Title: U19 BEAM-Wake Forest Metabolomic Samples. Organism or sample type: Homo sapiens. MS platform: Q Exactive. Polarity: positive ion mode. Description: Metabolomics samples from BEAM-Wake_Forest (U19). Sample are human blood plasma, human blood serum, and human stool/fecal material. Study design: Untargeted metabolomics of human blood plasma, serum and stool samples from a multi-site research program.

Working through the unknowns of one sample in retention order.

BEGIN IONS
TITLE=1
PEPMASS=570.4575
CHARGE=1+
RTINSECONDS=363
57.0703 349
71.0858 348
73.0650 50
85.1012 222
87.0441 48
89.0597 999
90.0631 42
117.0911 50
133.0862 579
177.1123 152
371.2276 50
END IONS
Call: [M+NH4]+ of C29H60O9; a weak lead is CCCCCCCCCCCCCOCCOCCOCCOCCOCCOCCOCCOCCO or something close to it. Estimated probability 0.52.
Peak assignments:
57.0703 = C4H9+
71.0858 = C5H11+
73.0650 = C4H9O+
85.1012 = C6H13+
87.0441 = C4H7O2+
89.0597 = C4H9O2+
117.0911 = C6H13O2+
133.0862 = C6H13O3+
177.1123 = C8H17O4+
371.2276 = C16H35O9+
Ranked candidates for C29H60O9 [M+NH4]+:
CCCCCCCCCCCCCOCCOCCOCCOCCOCCOCCOCCOCCO, p=0.41
CC(C)CCCCCCCCCCOCCOCCOCCOCCOCCOCCOCCOCCO, p=0.10
none of these, p=0.49

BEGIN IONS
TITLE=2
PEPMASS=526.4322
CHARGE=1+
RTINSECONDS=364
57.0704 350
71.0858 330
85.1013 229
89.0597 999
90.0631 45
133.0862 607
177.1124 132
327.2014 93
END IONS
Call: [M+NH4]+ of C27H56O8; a weak lead is CCCCCCCCCCCCCOCCOCCOCCOCCOCCOCCOCCO or something close to it. Estimated probability 0.69.
Peak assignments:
57.0704 = C4H9+
71.0858 = C5H11+
85.1013 = C6H13+
327.2014 = C14H31O8+
Ranked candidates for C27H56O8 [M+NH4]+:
CCCCCCCCCCCCCOCCOCCOCCOCCOCCOCCOCCO, p=0.69
CC(C)CCCCCCCCCCOCCOCCOCCOCCOCCOCCOCCO, p=0.04
none of these, p=0.27

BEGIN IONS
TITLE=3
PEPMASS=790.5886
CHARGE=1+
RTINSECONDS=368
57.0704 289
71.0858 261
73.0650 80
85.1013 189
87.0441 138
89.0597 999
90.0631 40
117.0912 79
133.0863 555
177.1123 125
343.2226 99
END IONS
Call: Ion C39H84NO14+, likely [M+NH4]+ of C39H80O14; structure open. Class: Organooxygen compounds. Estimated probability 0.90.
Peak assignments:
57.0704 = C4H9+
71.0858 = C5H11+
73.0650 = C4H9O+
85.1013 = C6H13+
87.0441 = C4H7O2+
89.0597 = C4H9O2+
117.0912 = C6H13O2+
133.0863 = C6H13O3+
177.1123 = C8H17O4+
Ranked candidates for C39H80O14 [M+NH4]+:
CCCCCCCCCCCCCOCCOCCOCCOCCOCCOCCOCCOCCOCCOCCOCCOCCOCCO, p=0.26
CC(C)CCCCCCCCCCOCCOCCOCCOCCOCCOCCOCCOCCOCCOCCOCCOCCOCCO, p=0.05
none of these, p=0.69

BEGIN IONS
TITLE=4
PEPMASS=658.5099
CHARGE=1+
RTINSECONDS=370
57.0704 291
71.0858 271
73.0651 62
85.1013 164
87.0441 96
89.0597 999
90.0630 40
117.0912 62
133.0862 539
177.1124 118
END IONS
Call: [M+NH4]+ of C33H68O11; a weak lead is C13-Alcohol-10-ethoxylate, CCCCCCCCCCCCCOCCOCCOCCOCCOCCOCCOCCOCCOCCOCCO or something close to it. Estimated probability 0.52.
Peak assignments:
57.0704 = C4H9+
71.0858 = C5H11+
73.0651 = C4H9O+
85.1013 = C6H13+
87.0441 = C4H7O2+
89.0597 = C4H9O2+
117.0912 = C6H13O2+
133.0862 = C6H13O3+
177.1124 = C8H17O4+
Ranked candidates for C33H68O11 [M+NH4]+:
C13-Alcohol-10-ethoxylate, CCCCCCCCCCCCCOCCOCCOCCOCCOCCOCCOCCOCCOCCOCCO, p=0.38
CC(C)CCCCCCCCCCOCCOCCOCCOCCOCCOCCOCCOCCOCCOCCO, p=0.04
none of these, p=0.58

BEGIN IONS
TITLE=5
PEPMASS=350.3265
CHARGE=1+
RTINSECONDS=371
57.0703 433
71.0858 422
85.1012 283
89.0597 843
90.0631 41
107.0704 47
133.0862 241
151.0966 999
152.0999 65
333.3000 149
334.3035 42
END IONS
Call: [M+NH4]+ of C19H40O4; a weak lead is 2-[2-(2-tridecoxyethoxy)ethoxy]ethanol, CCCCCCCCCCCCCOCCOCCOCCO or something close to it. Estimated probability 0.59.
Peak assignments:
57.0703 = C4H9+
71.0858 = C5H11+
85.1012 = C6H13+
107.0704 = C4H11O3+
151.0966 = C6H15O4+
333.3000 = C19H41O4+ loss of NH3
Ranked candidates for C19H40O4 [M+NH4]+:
2-[2-(2-tridecoxyethoxy)ethoxy]ethanol, CCCCCCCCCCCCCOCCOCCOCCO, p=0.59
2-[2-[2-(11-methyldodecoxy)ethoxy]ethoxy]ethanol, CC(C)CCCCCCCCCCOCCOCCOCCO, p=0.07
none of these, p=0.34

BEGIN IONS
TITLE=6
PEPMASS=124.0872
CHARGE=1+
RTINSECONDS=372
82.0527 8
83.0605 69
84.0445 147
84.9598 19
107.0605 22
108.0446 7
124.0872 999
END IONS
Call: Tentative composition C6H10N3+.

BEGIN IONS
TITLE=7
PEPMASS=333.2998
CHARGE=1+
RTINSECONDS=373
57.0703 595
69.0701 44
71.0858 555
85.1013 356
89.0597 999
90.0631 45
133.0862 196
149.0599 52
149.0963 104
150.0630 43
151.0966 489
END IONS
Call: [M+H]+ of C19H40O4; a weak lead is 2-[2-(2-tridecoxyethoxy)ethoxy]ethanol, CCCCCCCCCCCCCOCCOCCOCCO or something close to it. Estimated probability 0.65.
Peak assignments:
57.0703 = C4H9+
69.0701 = C5H9+
71.0858 = C5H11+
85.1013 = C6H13+
151.0966 = C6H15O4+
Ranked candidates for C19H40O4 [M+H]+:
2-[2-(2-tridecoxyethoxy)ethoxy]ethanol, CCCCCCCCCCCCCOCCOCCOCCO, p=0.65
2-[2-[2-(11-methyldodecoxy)ethoxy]ethoxy]ethanol, CC(C)CCCCCCCCCCOCCOCCOCCO, p=0.04
none of these, p=0.31

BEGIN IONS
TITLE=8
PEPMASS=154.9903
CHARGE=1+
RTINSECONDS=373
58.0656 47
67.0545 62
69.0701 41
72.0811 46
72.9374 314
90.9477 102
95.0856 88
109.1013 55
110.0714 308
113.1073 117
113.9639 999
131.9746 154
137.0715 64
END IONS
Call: Probably not a sample metabolite as such: iron adduct ion, FeC4H7N2O+. Estimated probability 0.95.

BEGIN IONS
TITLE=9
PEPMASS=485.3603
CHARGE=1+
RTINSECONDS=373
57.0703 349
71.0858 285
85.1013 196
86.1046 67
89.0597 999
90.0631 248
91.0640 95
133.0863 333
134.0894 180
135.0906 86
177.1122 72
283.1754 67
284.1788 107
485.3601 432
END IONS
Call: Ion C29H50NaO4+, likely [M+Na]+ of C29H50O4; structure open. Another ion of the same compound would help confirm this. Estimated probability 0.85.
Peak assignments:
57.0703 = C4H9+
71.0858 = C5H11+
85.1013 = C6H13+
485.3601 = C29H50NaO4+ precursor

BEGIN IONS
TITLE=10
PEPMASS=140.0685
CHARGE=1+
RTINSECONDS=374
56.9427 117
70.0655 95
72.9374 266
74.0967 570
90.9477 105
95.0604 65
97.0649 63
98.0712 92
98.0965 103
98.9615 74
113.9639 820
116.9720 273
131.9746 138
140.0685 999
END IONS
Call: Small ions: 98.0712 C4H8N3+, 95.0604 C5H7N2+, 70.0655 C4H8N+.

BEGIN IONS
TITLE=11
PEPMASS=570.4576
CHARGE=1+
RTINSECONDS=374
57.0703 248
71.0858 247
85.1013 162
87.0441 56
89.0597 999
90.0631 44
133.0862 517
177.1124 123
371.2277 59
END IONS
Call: [M+NH4]+ of C29H60O9; a weak lead is CCCCCCCCCCCCCOCCOCCOCCOCCOCCOCCOCCOCCO or something close to it. Class: Organooxygen compounds. Estimated probability 0.52.
Peak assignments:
57.0703 = C4H9+
71.0858 = C5H11+
85.1013 = C6H13+
87.0441 = C4H7O2+
89.0597 = C4H9O2+
133.0862 = C6H13O3+
177.1124 = C8H17O4+
371.2277 = C16H35O9+
Ranked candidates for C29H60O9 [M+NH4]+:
CCCCCCCCCCCCCOCCOCCOCCOCCOCCOCCOCCOCCO, p=0.41
CC(C)CCCCCCCCCCOCCOCCOCCOCCOCCOCCOCCOCCO, p=0.10
none of these, p=0.49

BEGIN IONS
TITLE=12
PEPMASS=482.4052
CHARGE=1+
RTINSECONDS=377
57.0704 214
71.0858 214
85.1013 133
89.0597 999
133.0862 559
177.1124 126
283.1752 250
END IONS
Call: Ion C25H56NO7+, likely [M+NH4]+ of C25H52O7; structure open. Estimated probability 0.89.
Peak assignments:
57.0704 = C4H9+
71.0858 = C5H11+
85.1013 = C6H13+
283.1752 = C12H27O7+
Ranked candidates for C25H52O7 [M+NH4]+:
CCCCCCCCCCCCCOCCOCCOCCOCCOCCOCCO, p=0.28
CCCCCCCCCCCC(C)OCCOCCOCCOCCOCCOCCO (in silico), p=0.06
none of these, p=0.66

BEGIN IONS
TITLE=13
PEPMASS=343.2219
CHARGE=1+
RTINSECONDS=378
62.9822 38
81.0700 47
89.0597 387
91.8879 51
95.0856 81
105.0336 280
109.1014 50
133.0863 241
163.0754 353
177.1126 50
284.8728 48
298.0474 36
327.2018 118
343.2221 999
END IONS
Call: Small ions: 133.0863 C6H13O3+, 109.1014 C8H13+, 95.0856 C7H11+, 89.0597 C4H9O2+, 81.0700 C6H9+. Possible markers: 133.0863 (polyethylene glycol unit), 89.0597 (polyethylene glycol unit). Candidate ion formulas, none certain: C17H31N2O5+ (60% of fragment height).

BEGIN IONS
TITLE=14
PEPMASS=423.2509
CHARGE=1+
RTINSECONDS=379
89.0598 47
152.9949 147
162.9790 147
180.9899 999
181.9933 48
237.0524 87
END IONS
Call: Tentatively dibutyl 2-dibutoxyphosphorylbutanedioate, CCCCOC(=O)CC(C(=O)OCCCC)P(=O)(OCCCC)OCCCC (C20H39O7P, [M+H]+). Estimated probability 0.62.
Peak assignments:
89.0598 = C4H9O2+
152.9949 = C3H6O5P+
162.9790 = C4H4O5P+
180.9899 = C4H6O6P+
237.0524 = C8H14O6P+
Ranked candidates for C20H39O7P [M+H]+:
dibutyl 2-dibutoxyphosphorylbutanedioate, CCCCOC(=O)CC(C(=O)OCCCC)P(=O)(OCCCC)OCCCC, p=0.62
none of these, p=0.38

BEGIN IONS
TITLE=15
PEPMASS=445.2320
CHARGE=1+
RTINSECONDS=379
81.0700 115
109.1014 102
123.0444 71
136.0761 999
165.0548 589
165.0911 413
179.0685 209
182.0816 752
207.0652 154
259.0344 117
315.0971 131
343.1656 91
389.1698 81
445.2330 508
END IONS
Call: Ion C20H39NaO7P+, likely [M+Na]+ of C20H39O7P; structure open. This scan alone may not settle the call. Estimated probability 0.85.
Peak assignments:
81.0700 = C6H9+
109.1014 = C8H13+
123.0444 = C7H7O2+
165.0548 = C9H9O3+
165.0911 = C10H13O2+
179.0685 = C8H12NaO3+
207.0652 = C11H11O4+
259.0344 = C8H13NaO6P+
315.0971 = C12H21NaO6P+
343.1656 = C15H29NaO5P+
389.1698 = C16H31NaO7P+ loss of C4H8
445.2330 = C20H39NaO7P+ precursor
Ranked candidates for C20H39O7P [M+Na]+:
dibutyl 2-dibutoxyphosphorylbutanedioate, CCCCOC(=O)CC(C(=O)OCCCC)P(=O)(OCCCC)OCCCC, p=0.29
CC(C)COC(=O)CC(C(=O)OCC(C)C)P(=O)(OCC(C)C)OCC(C)C (in silico), p=0.03
none of these, p=0.68

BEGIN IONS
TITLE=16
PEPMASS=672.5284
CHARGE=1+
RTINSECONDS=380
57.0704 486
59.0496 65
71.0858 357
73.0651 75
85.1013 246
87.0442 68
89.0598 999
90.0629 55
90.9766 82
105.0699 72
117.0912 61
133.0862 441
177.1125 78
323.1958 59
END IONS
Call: [M+NH4]+ of C34H70O11; a weak lead is CCCCCCCCCCCCCCOCCOCCOCCOCCOCCOCCOCCOCCOCCOCCO or something close to it. Estimated probability 0.58.
Peak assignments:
57.0704 = C4H9+
59.0496 = C3H7O+
71.0858 = C5H11+
73.0651 = C4H9O+
85.1013 = C6H13+
87.0442 = C4H7O2+
89.0598 = C4H9O2+
105.0699 = C8H9+
117.0912 = C6H13O2+
133.0862 = C6H13O3+
177.1125 = C8H17O4+
Ranked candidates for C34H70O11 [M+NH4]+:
CCCCCCCCCCCCCCOCCOCCOCCOCCOCCOCCOCCOCCOCCOCCO, p=0.58
none of these, p=0.42

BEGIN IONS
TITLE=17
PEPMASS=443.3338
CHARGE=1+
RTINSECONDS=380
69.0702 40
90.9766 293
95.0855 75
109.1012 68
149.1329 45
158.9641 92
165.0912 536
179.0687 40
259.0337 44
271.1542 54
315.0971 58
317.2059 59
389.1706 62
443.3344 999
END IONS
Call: Small ions: 149.1329 C11H17+, 109.1012 C8H13+, 95.0855 C7H11+, 69.0702 C5H9+.

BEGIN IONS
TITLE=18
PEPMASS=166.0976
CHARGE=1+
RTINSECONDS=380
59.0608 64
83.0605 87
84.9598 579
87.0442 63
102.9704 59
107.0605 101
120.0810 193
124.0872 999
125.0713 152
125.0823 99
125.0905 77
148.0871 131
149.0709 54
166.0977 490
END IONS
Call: Ion C8H12N3O+, likely [M+H]+ of C8H11N3O; structure open. Estimated probability 0.85.
Peak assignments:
59.0608 = C2H7N2+
83.0605 = C4H7N2+ loss of C4H5NO
107.0605 = C6H7N2+ loss of C2H5NO
124.0872 = C6H10N3+ loss of C2H2O
125.0713 = C6H9N2O+ loss of C2H3N
148.0871 = C8H10N3+ loss of H2O
149.0709 = C8H9N2O+ loss of NH3
166.0977 = C8H12N3O+ precursor
Ranked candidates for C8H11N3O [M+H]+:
N-(2,4-diaminophenyl)acetamide, CC(=O)Nc1ccc(N)cc1N, p=0.08
CC(=O)Nc1cnc(C)nc1C (in silico), p=0.05
N-(2,5-dimethylpyrimidin-4-yl)acetamide, CC(=O)Nc1nc(C)ncc1C (in silico), p=0.03
none of these, p=0.84

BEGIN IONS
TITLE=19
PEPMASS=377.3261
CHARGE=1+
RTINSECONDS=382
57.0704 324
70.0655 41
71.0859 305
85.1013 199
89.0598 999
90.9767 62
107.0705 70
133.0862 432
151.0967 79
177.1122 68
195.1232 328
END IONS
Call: [M+H]+ of C21H44O5; a weak lead is 2-[2-[2-(2-tridecoxyethoxy)ethoxy]ethoxy]ethanol, CCCCCCCCCCCCCOCCOCCOCCOCCO or something close to it. Class: Organooxygen compounds. Estimated probability 0.57.
Peak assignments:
57.0704 = C4H9+
71.0859 = C5H11+
85.1013 = C6H13+
107.0705 = C4H11O3+
151.0967 = C6H15O4+
195.1232 = C8H19O5+
Ranked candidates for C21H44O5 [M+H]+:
2-[2-[2-(2-tridecoxyethoxy)ethoxy]ethoxy]ethanol, CCCCCCCCCCCCCOCCOCCOCCOCCO, p=0.57
none of these, p=0.43

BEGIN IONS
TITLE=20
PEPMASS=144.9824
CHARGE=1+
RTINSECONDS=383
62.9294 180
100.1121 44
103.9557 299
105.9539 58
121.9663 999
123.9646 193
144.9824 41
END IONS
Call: Likely inorganic or metal-containing ion. Estimated probability 0.80.

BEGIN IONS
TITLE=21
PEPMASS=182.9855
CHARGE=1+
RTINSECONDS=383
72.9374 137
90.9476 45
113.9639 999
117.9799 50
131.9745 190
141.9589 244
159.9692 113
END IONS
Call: Likely inorganic or metal-containing ion. Estimated probability 0.80.

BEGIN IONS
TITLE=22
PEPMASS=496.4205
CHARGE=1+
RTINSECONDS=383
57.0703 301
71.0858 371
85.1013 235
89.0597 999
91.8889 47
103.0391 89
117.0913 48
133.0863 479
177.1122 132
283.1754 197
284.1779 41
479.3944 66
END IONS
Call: [M+NH4]+ of C26H54O7; a weak lead is 3,6,9,12,15,18-Hexaoxadotriacontan-1-ol, CCCCCCCCCCCCCCOCCOCCOCCOCCOCCOCCO or something close to it. Estimated probability 0.58.
Peak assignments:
57.0703 = C4H9+
71.0858 = C5H11+
85.1013 = C6H13+
103.0391 = C4H7O3+
117.0913 = C6H13O2+
283.1754 = C12H27O7+
479.3944 = C26H55O7+ loss of NH3
Ranked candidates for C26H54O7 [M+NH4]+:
3,6,9,12,15,18-Hexaoxadotriacontan-1-ol, CCCCCCCCCCCCCCOCCOCCOCCOCCOCCOCCO, p=0.58
none of these, p=0.42

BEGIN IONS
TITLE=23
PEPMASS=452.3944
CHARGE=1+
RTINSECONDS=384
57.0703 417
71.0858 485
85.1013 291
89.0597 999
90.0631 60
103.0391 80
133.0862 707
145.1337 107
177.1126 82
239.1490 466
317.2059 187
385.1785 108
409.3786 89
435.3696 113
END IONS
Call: [M+NH4]+ of C24H50O6; a weak lead is CCCCCCCCCCCCCCOCCOCCOCCOCCOCCO or something close to it. Estimated probability 0.55.
Peak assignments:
57.0703 = C4H9+
71.0858 = C5H11+
85.1013 = C6H13+
103.0391 = C4H7O3+
239.1490 = C10H23O6+
435.3696 = C24H51O6+ loss of NH3
Ranked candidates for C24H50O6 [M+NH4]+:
CCCCCCCCCCCCCCOCCOCCOCCOCCOCCO, p=0.55
none of these, p=0.45

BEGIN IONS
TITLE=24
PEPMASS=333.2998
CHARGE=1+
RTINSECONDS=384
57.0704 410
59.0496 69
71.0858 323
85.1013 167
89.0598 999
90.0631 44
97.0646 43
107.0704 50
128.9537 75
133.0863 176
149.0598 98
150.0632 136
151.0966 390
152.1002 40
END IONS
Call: [M+H]+ of C19H40O4; a weak lead is 2-[2-(2-tridecoxyethoxy)ethoxy]ethanol, CCCCCCCCCCCCCOCCOCCOCCO or something close to it. Estimated probability 0.63.
Peak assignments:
57.0704 = C4H9+
59.0496 = C3H7O+
71.0858 = C5H11+
85.1013 = C6H13+
97.0646 = C6H9O+
107.0704 = C4H11O3+
151.0966 = C6H15O4+
Ranked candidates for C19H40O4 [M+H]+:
2-[2-(2-tridecoxyethoxy)ethoxy]ethanol, CCCCCCCCCCCCCOCCOCCOCCO, p=0.63
2-[2-[2-(11-methyldodecoxy)ethoxy]ethoxy]ethanol, CC(C)CCCCCCCCCCOCCOCCOCCO, p=0.04
none of these, p=0.33

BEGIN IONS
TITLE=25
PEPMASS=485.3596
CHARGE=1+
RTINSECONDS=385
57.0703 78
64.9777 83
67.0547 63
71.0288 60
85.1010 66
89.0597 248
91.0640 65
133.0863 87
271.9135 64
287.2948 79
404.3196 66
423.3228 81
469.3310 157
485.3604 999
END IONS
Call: Ion C29H50NaO4+, likely [M+Na]+ of C29H50O4; structure open. Class: Prenol lipids. Another ion of the same compound would help confirm this. Estimated probability 0.85.
Peak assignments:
57.0703 = C4H9+
67.0547 = C5H7+
85.1010 = C6H13+
287.2948 = C18H39O2+
423.3228 = C27H44NaO2+ loss of C2H6O2
469.3310 = C28H46NaO4+ loss of CH4
485.3604 = C29H50NaO4+ precursor

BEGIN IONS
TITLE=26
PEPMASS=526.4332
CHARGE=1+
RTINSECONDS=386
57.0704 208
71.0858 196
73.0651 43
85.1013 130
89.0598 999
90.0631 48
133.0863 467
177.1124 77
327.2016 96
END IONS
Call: [M+NH4]+ of C27H56O8; a weak lead is CCCCCCCCCCCCCOCCOCCOCCOCCOCCOCCOCCO or something close to it. Class: Organooxygen compounds. Estimated probability 0.68.
Peak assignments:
57.0704 = C4H9+
71.0858 = C5H11+
73.0651 = C4H9O+
85.1013 = C6H13+
327.2016 = C14H31O8+
Ranked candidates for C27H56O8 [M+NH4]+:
CCCCCCCCCCCCCOCCOCCOCCOCCOCCOCCOCCO, p=0.68
CC(C)CCCCCCCCCCOCCOCCOCCOCCOCCOCCOCCO, p=0.04
none of these, p=0.28

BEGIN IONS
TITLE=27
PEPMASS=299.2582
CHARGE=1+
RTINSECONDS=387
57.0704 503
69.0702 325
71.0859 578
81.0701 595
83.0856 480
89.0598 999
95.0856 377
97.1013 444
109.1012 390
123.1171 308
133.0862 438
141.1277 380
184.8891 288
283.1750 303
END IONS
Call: Ion C18H35O3+, likely [M+H]+ of C18H34O3; structure open. Estimated probability 0.78.
Peak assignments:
57.0704 = C4H9+
69.0702 = C5H9+
71.0859 = C5H11+
81.0701 = C6H9+
83.0856 = C6H11+
95.0856 = C7H11+
97.1013 = C7H13+
109.1012 = C8H13+
123.1171 = C9H15+
141.1277 = C9H17O+
Ranked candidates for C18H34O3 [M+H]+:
FA 18:1+1O, CCCCCCCCC1OC1CCCCCCCC(=O)O, p=0.06
10-Oxooctadecanoic acid, CCCCCCCCC(=O)CCCCCCCCC(=O)O, p=0.04
none of these, p=0.90

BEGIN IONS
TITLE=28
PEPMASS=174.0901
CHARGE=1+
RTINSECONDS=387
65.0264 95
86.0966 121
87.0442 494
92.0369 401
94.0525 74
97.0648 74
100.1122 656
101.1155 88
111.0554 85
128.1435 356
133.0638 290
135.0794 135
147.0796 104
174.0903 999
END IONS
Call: Mass differences fit HCN to 147.0796. Small ions: 100.1122 C6H14N+, 97.0648 C6H9O+, 86.0966 C5H12N+. Possible markers: 86.0966 (leucine or isoleucine immonium).

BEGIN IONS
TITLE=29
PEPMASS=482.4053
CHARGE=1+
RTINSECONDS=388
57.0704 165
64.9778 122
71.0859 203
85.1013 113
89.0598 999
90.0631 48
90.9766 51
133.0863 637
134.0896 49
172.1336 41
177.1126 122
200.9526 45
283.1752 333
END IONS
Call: Ion C25H56NO7+, likely [M+NH4]+ of C25H52O7; structure open. Estimated probability 0.88.
Peak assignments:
57.0704 = C4H9+
71.0859 = C5H11+
85.1013 = C6H13+
172.1336 = C9H18NO2+
283.1752 = C12H27O7+
Ranked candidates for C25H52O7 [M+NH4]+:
CCCCCCCCCCCCCOCCOCCOCCOCCOCCOCCO, p=0.28
CCCCCCCCCCCC(C)OCCOCCOCCOCCOCCOCCO (in silico), p=0.06
none of these, p=0.66
